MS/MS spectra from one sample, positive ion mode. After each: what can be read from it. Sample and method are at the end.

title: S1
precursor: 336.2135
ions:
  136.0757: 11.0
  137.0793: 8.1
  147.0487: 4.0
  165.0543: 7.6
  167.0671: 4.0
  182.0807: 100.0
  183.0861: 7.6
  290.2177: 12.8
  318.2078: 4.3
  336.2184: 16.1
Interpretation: Likely C10:0 N-Acyl Tyrosine, CCCCCCCCCC(=O)NC(Cc1ccc(O)cc1)C(=O)O (C19H29NO4, [M+H]+). Likely class: Carboxylic acids and derivatives. This scan alone may not settle the call. Confidence 0.71. Eluted at 5.1 min.
Peaks:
- 136.0757 C8H10NO+ tyrosine immonium
- 165.0543 C9H9O3+ (piece *C(Cc1ccc(O)cc1)C(=O)O)
- 182.0807 C9H12NO3+ (piece *NC(Cc1ccc(O)cc1)C(=O)O)
- 318.2078 C19H28NO3+ (H2O lost)
- 336.2184 C19H30NO4+ (precursor)
Candidates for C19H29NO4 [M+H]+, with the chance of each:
- C10:0 N-Acyl Tyrosine, CCCCCCCCCC(=O)NC(Cc1ccc(O)cc1)C(=O)O 71%
- something else 29%

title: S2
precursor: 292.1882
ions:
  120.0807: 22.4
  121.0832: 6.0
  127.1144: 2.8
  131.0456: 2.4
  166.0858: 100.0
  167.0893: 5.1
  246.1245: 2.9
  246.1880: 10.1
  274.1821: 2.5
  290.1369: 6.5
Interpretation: [M+H]+ of C17H25NO3; best candidate, uncertain: Phe-C8:0, CCCCCCCC(=O)NC(Cc1ccccc1)C(=O)O. Likely class: Carboxylic acids and derivatives. Confidence 0.53. Eluted at 5.1 min.
Peaks:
- 120.0807 C8H10N+
- 166.0858 C9H12NO2+
- 246.1880 C16H24NO+ (CH2O2 lost)
Candidates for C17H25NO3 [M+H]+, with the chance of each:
- Phe-C8:0, CCCCCCCC(=O)NC(Cc1ccccc1)C(=O)O 53%
- something else 47%

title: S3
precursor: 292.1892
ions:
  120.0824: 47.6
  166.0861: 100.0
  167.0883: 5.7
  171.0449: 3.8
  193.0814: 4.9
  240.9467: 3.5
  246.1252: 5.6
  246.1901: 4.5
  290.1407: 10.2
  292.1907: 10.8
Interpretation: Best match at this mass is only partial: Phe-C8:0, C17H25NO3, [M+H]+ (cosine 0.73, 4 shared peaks). Tentative formulas, best first: C17H26NO3+ (score 0.92, explains 44%). If right, neutral C17H25NO3, [M+H]+. Under C17H26NO3+: peaks explained: 166.0861 C9H12NO2+, 120.0824 C8H10N+. Eluted at 5.1 min.

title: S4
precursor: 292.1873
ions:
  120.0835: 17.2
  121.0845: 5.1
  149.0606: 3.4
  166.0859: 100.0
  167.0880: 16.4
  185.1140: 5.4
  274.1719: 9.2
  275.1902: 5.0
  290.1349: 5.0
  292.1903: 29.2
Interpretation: Tentative formulas, best first: C17H26NO3+ (score 0.48, explains 42%). Eluted at 5.1 min.

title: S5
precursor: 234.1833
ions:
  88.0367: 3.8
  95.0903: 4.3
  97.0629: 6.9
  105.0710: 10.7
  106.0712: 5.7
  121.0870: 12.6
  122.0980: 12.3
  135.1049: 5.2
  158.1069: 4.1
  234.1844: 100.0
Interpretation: Likely formula C15H23NO ([M+H]+, ion C15H24NO+). Eluted at 5.2 min.

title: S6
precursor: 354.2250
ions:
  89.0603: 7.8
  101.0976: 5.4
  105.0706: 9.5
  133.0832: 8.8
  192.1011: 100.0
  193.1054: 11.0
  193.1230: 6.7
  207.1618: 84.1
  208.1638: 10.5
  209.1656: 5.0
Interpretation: Fragments with one fitting formula: 105.0706 C8H9+, 101.0976 C6H13O+, 89.0603 C4H9O2+. Eluted at 5.2 min.

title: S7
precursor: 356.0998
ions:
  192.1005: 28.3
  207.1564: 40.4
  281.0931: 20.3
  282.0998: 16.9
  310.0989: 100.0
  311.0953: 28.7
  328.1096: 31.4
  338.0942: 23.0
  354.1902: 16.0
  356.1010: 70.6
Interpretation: Losses from the precursor: H2O to 338.0942, CO to 328.1096, CH2O2 to 310.0989. Eluted at 5.3 min.

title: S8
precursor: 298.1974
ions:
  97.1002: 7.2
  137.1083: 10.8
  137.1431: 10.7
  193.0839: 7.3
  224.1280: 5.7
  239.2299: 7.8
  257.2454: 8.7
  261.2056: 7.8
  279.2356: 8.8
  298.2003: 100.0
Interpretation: Fragments with one fitting formula: 137.1083 C8H13N2+, 97.1002 C7H13+. Eluted at 5.3 min.

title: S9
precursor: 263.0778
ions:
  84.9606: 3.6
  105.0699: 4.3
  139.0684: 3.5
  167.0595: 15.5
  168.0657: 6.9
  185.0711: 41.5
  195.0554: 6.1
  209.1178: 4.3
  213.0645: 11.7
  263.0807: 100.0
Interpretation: Tentative formulas, best first: C9H16N2O5P+ (score 0.21, explains 57%). Eluted at 5.3 min.

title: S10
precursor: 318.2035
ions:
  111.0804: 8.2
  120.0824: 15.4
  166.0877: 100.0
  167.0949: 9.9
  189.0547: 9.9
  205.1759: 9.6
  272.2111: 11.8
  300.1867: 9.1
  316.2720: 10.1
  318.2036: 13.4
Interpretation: Best ion formula, uncertain: C19H28NO3+. Likely class: Carboxylic acids and derivatives. Confidence 0.81. Eluted at 5.4 min.
Peaks:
- 111.0804 C7H11O+
- 120.0824 C8H10N+
- 166.0877 C9H12NO2+
- 189.0547 C11H9O3+
- 318.2036 C19H28NO3+ (precursor)

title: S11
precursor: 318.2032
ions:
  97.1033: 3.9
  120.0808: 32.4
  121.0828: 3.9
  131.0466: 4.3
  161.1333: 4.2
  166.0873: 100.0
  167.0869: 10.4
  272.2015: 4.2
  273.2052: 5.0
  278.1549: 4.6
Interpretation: Ion formula C19H28NO3+; adduct and structure open. Likely class: Carboxylic acids and derivatives. This scan alone may not settle the call. Confidence 0.95. Eluted at 5.4 min.
Peaks:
- 120.0808 C8H10N+
- 161.1333 C12H17+
- 166.0873 C9H12NO2+
- 167.0869 C13H11+
- 272.2015 C18H26NO+ (CH2O2 lost)

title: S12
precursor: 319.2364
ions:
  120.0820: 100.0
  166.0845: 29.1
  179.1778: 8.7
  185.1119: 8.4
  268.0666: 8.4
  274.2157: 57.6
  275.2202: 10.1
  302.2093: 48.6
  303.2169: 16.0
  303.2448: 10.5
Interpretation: Likely formula C19H30N2O2 ([M+H]+, ion C19H31N2O2+). Likely class: Carboxylic acids and derivatives. Confidence 0.80. Eluted at 5.5 min.
Peaks:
- 120.0820 C8H10N+
- 274.2157 C18H28NO+ (CH3NO lost)
- 302.2093 C19H28NO2+ (NH3 lost)

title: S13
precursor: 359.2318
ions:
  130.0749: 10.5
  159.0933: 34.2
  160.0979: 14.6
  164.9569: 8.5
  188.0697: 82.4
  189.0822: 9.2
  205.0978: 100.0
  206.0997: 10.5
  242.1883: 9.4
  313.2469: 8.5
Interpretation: Likely C10:0 N-Acyl Tryptophan, CCCCCCCCCC(=O)NC(Cc1c[nH]c2ccccc12)C(=O)O or a close isomer (C21H30N2O3, [M+H]+). Likely class: Carboxylic acids and derivatives. Confidence 0.75. Eluted at 5.6 min.
Peaks:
- 159.0933 C10H11N2+
- 188.0697 C11H10NO2+
- 205.0978 C11H13N2O2+
Candidates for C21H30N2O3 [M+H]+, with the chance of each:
- C10:0 N-Acyl Tryptophan, CCCCCCCCCC(=O)NC(Cc1c[nH]c2ccccc12)C(=O)O 43%
- something else 57%

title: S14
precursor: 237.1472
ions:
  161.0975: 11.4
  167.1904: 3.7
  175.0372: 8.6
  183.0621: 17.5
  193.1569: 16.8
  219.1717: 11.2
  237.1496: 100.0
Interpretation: Best ion formula, uncertain: C14H21O3+. This ion alone may not settle the call. Eluted at 5.6 min.

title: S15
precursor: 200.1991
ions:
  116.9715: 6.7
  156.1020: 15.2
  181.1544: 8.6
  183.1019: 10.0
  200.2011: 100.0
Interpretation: Best ion formula, uncertain: C12H26NO+. Eluted at 5.7 min.

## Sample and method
Sample origin: Staphylococcus aureus
Acquired on: maXis
Preparation in this study: Mouse samples and SA113 culture extracts (EtOAc/CHCl3 or MeOH) analysed by LC-MS on a maXis qTOF instrument.
Run details: extract: ethyl acetate/chloroform; strain: SA113
Project: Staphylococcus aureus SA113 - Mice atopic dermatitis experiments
Tags: atopic dermatitis, Staphylococcus aureus
